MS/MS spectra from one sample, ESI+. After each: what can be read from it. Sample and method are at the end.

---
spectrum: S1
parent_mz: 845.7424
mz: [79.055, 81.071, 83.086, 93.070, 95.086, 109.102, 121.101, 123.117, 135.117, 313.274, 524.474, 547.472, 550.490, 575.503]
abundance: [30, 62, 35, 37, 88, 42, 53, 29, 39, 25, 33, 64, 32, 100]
Ion formula C53H98NO6+; adduct and structure open. Class: Glycerolipids. What was isolated is the M+1 isotope of that ion. RT = 30.2 min

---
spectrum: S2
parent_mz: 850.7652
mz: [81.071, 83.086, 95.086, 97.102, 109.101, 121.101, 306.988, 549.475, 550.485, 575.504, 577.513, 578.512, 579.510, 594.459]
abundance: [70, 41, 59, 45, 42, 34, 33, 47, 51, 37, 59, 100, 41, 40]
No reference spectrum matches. No confident formula. Small ions: 121.101 C9H13+, 109.101 C8H13+, 97.102 C7H13+, 95.086 C7H11+, 83.086 C6H11+, 81.071 C6H9+. RT = 30.3 min

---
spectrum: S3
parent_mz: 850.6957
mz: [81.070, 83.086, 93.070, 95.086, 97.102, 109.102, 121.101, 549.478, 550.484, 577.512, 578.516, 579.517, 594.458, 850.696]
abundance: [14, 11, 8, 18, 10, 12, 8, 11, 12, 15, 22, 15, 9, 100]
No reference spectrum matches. No confident formula. Small ions: 121.101 C9H13+, 109.102 C8H13+, 97.102 C7H13+, 95.086 C7H11+, 93.070 C7H9+, 83.086 C6H11+, 81.070 C6H9+. RT = 30.3 min

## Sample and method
Species: Homo sapiens
MS platform: Exactive (Thermo Scientific)
Preparation in this study: Lipids extracted from cells, resuspended in chloroform/methanol 2:1; Ultimate 3000 UHPLC, Accucore C18 reverse phase column, Q Exactive Orbitrap, positive ESI, m/z 250-1800.
Material: hepatoma cells
Treatment: palmitate
Strain: HepG2
Extract: chloroform/methanol
Dataset: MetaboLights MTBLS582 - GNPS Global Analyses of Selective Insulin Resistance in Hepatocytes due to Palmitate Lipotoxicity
Keywords: Homo sapiens
Repository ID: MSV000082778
